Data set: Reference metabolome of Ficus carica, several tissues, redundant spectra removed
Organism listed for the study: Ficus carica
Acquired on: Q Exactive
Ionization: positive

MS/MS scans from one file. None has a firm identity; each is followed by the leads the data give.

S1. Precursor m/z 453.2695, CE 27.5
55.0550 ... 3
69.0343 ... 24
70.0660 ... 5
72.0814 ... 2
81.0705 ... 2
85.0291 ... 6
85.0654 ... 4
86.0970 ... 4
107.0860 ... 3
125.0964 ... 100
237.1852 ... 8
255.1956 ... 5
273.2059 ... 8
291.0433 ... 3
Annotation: Best ion formula, uncertain: C21H41O10+.
Chance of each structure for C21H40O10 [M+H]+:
CCCCCCCCOC1OC(CO)C(O)C(O)C1OC1OC(C)C(O)C(O)C1OC 7%
CC(=CCO)CCC(O)C(C)(O)CCC(OC1OC(CO)C(O)C(O)C1O)C(C)(C)O (in silico) 5%
CCCCCCCCOC1OC(CO)C(O)C(O)C1OC1OC(C)C(O)C(OC)C1O 5%
CCCCCCCCOC1OC(CO)C(O)C(O)C1OC1OC(C)C(OC)C(O)C1O 4%
other 79%
Peaks:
273.2059: C15H29O4+
255.1956: C15H27O3+
237.1852: C15H25O2+
125.0964: C8H13O+
85.0654: C5H9O+
85.0291: C4H5O2+
69.0343: C4H5O+

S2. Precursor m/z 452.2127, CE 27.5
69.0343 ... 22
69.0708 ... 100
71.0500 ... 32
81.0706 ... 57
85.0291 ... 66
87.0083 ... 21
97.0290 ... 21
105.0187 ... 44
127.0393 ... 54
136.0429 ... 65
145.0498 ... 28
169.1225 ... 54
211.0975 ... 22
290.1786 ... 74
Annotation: Ion C19H34NO11+, likely [M+NH4]+ of C19H30O11; structure open.
Peaks:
211.0975: C11H15O4+
169.1225: C10H17O2+
145.0498: C6H9O4+
127.0393: C6H7O3+
105.0187: C3H5O4+
97.0290: C5H5O2+
87.0083: C3H3O3+
85.0291: C4H5O2+
81.0706: C6H9+
71.0500: C4H7O+
69.0708: C5H9+
69.0343: C4H5O+

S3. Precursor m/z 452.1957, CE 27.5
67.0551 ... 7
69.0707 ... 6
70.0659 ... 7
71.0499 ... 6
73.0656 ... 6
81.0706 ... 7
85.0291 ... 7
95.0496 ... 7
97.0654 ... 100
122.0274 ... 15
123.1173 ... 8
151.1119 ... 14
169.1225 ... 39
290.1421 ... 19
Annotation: Precursor loses C6H10O5 to 290.1421. By mass alone: 169.1225 C10H17O2+, 151.1119 C10H15O+, 123.1173 C9H15+, 97.0654 C6H9O+, 95.0496 C6H7O+. Candidate ion formulas, none certain: C19H34NO9S+, score 0.09. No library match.
